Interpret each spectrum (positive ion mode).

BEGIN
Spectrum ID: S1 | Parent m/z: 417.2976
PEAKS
57.0703=1279 <C4H9+> | 67.0546=1019 <C5H7+> | 69.0701=1956 <C5H9+> | 71.0858=935 <C5H11+> | 81.0700=1996 <C6H9+> | 85.1013=681 <C6H13+> |
95.0854=2101 <C7H11+> | 97.0648=2448 <C6H9O+> | 98.0679=793 | 109.1011=1073 <C8H13+> | 125.0596=3701 <C7H9O2+> | 126.0629=1230 |
139.0731=581 <C6H12NaO2+> | 143.0702=2482 <C7H11O3+> | 144.0735=1176 | 301.2136=10000 <C18H30NaO2+> | 399.3255=729 | 417.2935=1481 <precursor>
END
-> Ion C24H42NaO4+, likely [M+Na]+ of C24H42O4; structure open. A better scan would help confirm this. Confidence 0.89. Observed at 8.4 min.
Structure candidates for C24H42O4 [M+Na]+, most likely first: 8-hexanoyloxyoctadeca-9,12-dienoic acid, CCCCCC=CCC=CC(CCCCCCC(=O)O)OC(=O)CCCCC (29%); something else (71%)

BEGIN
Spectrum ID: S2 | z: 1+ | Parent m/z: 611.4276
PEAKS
69.0703=177 | 81.0700=264 | 95.0854=342 <C7H11+> | 109.1008=365 <C8H13+> | 221.1142=225 | 313.1777=1393 <C18H26NaO3+> |
317.2087=1005 <C18H30NaO3+> | 319.2241=378 <C18H32NaO3+> | 331.1875=8535 <C18H28NaO4+> | 333.2035=1262 <C18H30NaO4+> | 335.2186=798 <C18H32NaO4+> | 481.1818=196 |
593.4188=650 <C36H58NaO5+ (H2O lost)> | 611.4282=10000 <precursor>
END
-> Ion formula probably C36H60NaO6+. Confidence 0.76. Observed at 8.4 min.

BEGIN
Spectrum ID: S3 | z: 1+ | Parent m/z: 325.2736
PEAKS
57.0704=4026 <C4H9+> | 67.0545=5659 <C5H7+> | 69.0702=4478 <C5H9+> | 79.0545=2708 <C6H7+> | 81.0700=9697 <C6H9+> | 83.0856=5645 <C6H11+> |
93.0699=4443 <C7H9+> | 95.0855=10000 <C7H11+> | 107.0855=4995 <C8H11+> | 109.1011=6016 <C8H13+> | 121.1011=9321 <C9H13+> | 135.1167=7451 <C10H15+> |
149.1325=3730 <C11H17+> | 169.1221=2708 <C10H17O2+> | 233.2263=7061 <C17H29+ (C3H8O3 lost)> | 243.2107=2861 <C18H27+ (C2H10O3 lost)> | 261.2213=3987 <C18H29O+ (C2H8O2 lost)> | 279.2314=3845 <C18H31O2+ (C2H6O lost)>
END
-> Ion C20H37O3+, likely [M+H]+ of C20H36O3; structure open. Likely class: Fatty Acyls. Confidence 0.95. Observed at 8.4 min.

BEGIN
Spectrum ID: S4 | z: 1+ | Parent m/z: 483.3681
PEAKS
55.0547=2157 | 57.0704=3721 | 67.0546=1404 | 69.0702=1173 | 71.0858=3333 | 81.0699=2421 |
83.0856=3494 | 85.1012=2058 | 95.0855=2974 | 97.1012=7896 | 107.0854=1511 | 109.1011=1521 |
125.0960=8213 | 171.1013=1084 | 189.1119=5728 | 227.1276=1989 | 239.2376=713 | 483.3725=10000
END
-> Candidate ion formulas, none certain: C28H51O6+ (95% of fragment height). Top candidate: [M+H]+ of C28H50O6. If C28H51O6+: main product ions: 239.2376 C16H31O+, 227.1276 C12H19O4+, 189.1119 C9H17O4+, 171.1013 C9H15O3+, 125.0960 C8H13O+, 109.1011 C8H13+, 107.0854 C8H11+, 97.1012 C7H13+, 95.0855 C7H11+, 85.1012 C6H13+, 83.0856 C6H11+, 81.0699 C6H9+, 71.0858 C5H11+, 69.0702 C5H9+, 67.0546 C5H7+, 57.0704 C4H9+, 55.0547 C4H7+. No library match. Observed at 8.4 min.

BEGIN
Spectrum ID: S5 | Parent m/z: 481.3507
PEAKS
57.0703=2043 <C4H9+> | 67.0546=652 <C5H7+> | 69.0702=427 <C5H9+> | 71.0858=1771 <C5H11+> | 79.0543=1859 <C6H7+> | 81.0700=4084 <C6H9+> |
83.0857=970 <C6H11+> | 85.1013=1080 <C6H13+> | 95.0855=5439 <C7H11+> | 97.1013=729 <C7H13+> | 105.0698=1124 <C8H9+> | 109.1012=973 <C8H13+> |
123.0803=10000 <C8H11O+> | 141.0909=2778 <C8H13O2+> | 151.0751=610 <C9H11O2+> | 169.0861=1090 <C9H13O3+> | 187.0965=2551 <C9H15O4+> | 481.3543=8350 <precursor>
END
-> Ion formula probably C28H49O6+. Confidence 0.55. Observed at 8.5 min.

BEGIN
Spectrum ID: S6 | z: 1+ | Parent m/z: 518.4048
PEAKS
55.0548=714 <C4H7+> | 57.0704=1783 <C4H9+> | 67.0545=838 <C5H7+> | 71.0858=1169 <C5H11+> | 81.0700=1426 <C6H9+> | 83.0855=1732 <C6H11+> |
85.1012=1110 <C6H13+> | 95.0855=1603 <C7H11+> | 97.1012=4187 <C7H13+> | 107.0854=1009 <C8H11+> | 109.1010=855 <C8H13+> | 125.0960=5508 <C8H13O+> |
171.1016=1161 <C9H15O3+> | 189.1120=6445 <C9H17O4+> | 227.1277=10000 <C12H19O4+> | 245.1383=6450 <C12H21O5+> | 313.2735=6968 <C19H37O3+> | 483.3681=5264 <C28H51O6+ (H2O + NH3 lost)>
END
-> Ion formula probably C28H56NO7+. Observed at 8.5 min.

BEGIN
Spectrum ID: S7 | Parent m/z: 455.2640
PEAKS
55.0547=5626 <C4H7+> | 57.0703=6219 <C4H9+> | 67.0545=2551 <C5H7+> | 69.0701=2361 <C5H9+> | 71.0858=5484 <C5H11+> | 79.0544=3267 <C6H7+> |
81.0700=4574 <C6H9+> | 83.0856=5636 <C6H11+> | 85.1012=3581 <C6H13+> | 95.0855=4982 <C7H11+> | 97.1011=10000 <C7H13+> | 107.0854=2947 <C8H11+> |
109.1011=2876 <C8H13+> | 123.1167=1347 <C9H15+> | 125.0960=7359 <C8H13O+> | 143.1064=1699 <C8H15O2+> | 199.1325=1828 <C11H19O3+> | 239.2368=2310 <C16H31O+>
END
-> Ion formula probably C24H39O8+. Confidence 0.74. Observed at 8.5 min.

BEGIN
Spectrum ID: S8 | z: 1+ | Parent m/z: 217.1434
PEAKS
55.0547=6514 <C4H7+> | 57.0339=2991 <C3H5O+> | 67.0546=1665 <C5H7+> | 69.0337=864 <C4H5O+> | 69.0703=1394 <C5H9+> | 79.0545=3408 <C6H7+> |
80.9481=2576 | 81.0699=1996 <C6H9+> | 83.0856=3591 <C6H11+> | 90.9764=740 | 95.0856=1059 <C7H11+> | 97.1012=9189 <C7H13+> |
107.0857=4319 <C8H11+> | 109.1010=656 <C8H13+> | 125.0962=5161 <C8H13O+ (C3H8O3 lost)> | 133.1010=941 <C10H13+ (CH8O4 lost)> | 161.1331=760 | 217.1430=10000 <precursor>
END
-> A weak lead: MG 8:0;O, C11H22O5, [M+H-H2O]+. Confidence 0.92. Observed at 8.5 min.

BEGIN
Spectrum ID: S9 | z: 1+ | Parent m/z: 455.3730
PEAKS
55.0547=4370 <C4H7+> | 57.0704=5386 <C4H9+> | 67.0546=2078 <C5H7+> | 69.0702=1908 <C5H9+> | 71.0858=3848 <C5H11+> | 79.0544=3040 <C6H7+> |
81.0700=3708 <C6H9+> | 83.0856=4919 <C6H11+> | 85.1013=2747 <C6H13+> | 95.0855=4456 <C7H11+> | 97.1011=8789 <C7H13+> | 107.0855=3286 <C8H11+> |
109.1012=2198 <C8H13+> | 123.1167=1426 <C9H15+> | 125.0960=5796 <C8H13O+> | 143.1066=1565 <C8H15O2+> | 239.2364=1577 <C16H31O+> | 455.3727=10000 <precursor>
END
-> Ion formula probably C27H51O5+. Likely class: Glycerolipids. Confidence 0.88. Observed at 8.6 min.

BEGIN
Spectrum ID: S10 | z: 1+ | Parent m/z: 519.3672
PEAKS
59.9384=588 | 81.0699=899 <C6H9+> | 83.0856=840 <C6H11+> | 95.0854=783 <C7H11+> | 105.0333=3413 <C7H5O+> | 109.1012=961 <C8H13+> |
163.0751=10000 <C10H11O2+> | 181.0662=640 | 296.0885=641 | 321.2780=2683 <C21H37O2+> | 339.2899=1754 <C21H39O3+> | 519.3672=8159 <precursor>
END
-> Ion formula probably C31H51O6+. Confidence 0.59. Observed at 8.6 min.

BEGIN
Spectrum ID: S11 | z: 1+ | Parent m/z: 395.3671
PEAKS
69.0702=1422 <C5H9+> | 71.0857=1215 <C5H11+> | 81.0701=2134 <C6H9+> | 95.0855=1912 <C7H11+> | 105.0699=2876 <C8H9+> | 107.0856=1240 <C8H11+> |
109.1010=1774 <C8H13+> | 133.1009=1772 <C10H13+> | 135.1167=1180 <C10H15+> | 145.1012=1633 <C11H13+> | 147.1168=1721 <C11H15+> | 159.1170=3550 <C12H15+> |
161.1325=1371 <C12H17+> | 173.1325=1718 <C13H17+> | 187.1477=1478 <C14H19+> | 201.1632=1394 <C15H21+> | 213.1628=1455 <C16H21+> | 395.3676=10000 <precursor>
END
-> Ion C29H47+, likely [M+H-2H2O]+ of C29H50O2; structure open. Likely class: Steroids and steroid derivatives. Confidence 0.85. Observed at 8.6 min.

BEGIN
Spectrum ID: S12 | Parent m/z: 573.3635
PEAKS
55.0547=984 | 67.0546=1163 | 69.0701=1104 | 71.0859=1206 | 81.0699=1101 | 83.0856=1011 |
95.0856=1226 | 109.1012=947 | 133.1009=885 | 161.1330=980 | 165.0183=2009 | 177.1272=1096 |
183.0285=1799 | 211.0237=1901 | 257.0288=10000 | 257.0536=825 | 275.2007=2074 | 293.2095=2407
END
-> Small ions: 133.1009 C10H13+, 109.1012 C8H13+, 95.0856 C7H11+, 83.0856 C6H11+, 81.0699 C6H9+, 71.0859 C5H11+, 69.0701 C5H9+, 67.0546 C5H7+. No confident formula. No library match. Observed at 8.7 min.

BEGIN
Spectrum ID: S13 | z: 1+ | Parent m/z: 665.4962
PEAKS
57.0702=404 <C4H9+> | 71.0858=587 <C5H11+> | 109.8675=410 | 227.2192=411 | 313.2730=803 <C19H37O3+> | 353.2292=4277 <C18H34NaO5+> |
409.2561=3005 <C21H38NaO6+> | 468.1194=486 | 589.9462=523 | 665.4950=10000 <precursor>
END
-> Ion formula probably C37H70NaO8+. Confidence 0.77. Observed at 8.8 min.

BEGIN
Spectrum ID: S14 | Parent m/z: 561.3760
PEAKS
57.0704=747 <C4H9+> | 65.8922=527 | 71.0856=1191 <C5H11+> | 78.1038=476 | 89.0600=550 | 197.1094=616 |
249.1097=9238 <C12H18NaO4+> | 305.1357=2341 <C15H22NaO5+> | 561.3744=10000 <precursor>
END
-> Ion formula probably C31H54NaO7+. Confidence 0.69. Observed at 8.8 min.

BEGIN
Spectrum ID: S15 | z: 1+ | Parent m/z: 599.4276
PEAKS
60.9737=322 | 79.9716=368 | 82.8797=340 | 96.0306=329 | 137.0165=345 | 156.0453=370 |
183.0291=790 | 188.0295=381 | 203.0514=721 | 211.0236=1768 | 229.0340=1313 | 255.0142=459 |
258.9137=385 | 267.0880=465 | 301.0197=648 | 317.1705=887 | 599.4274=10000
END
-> Ion formula probably C35H60NaO6+. A better scan would help confirm this. Observed at 9.1 min.

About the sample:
Source given for the study: environmental samples
Acquired on: Q Exactive
This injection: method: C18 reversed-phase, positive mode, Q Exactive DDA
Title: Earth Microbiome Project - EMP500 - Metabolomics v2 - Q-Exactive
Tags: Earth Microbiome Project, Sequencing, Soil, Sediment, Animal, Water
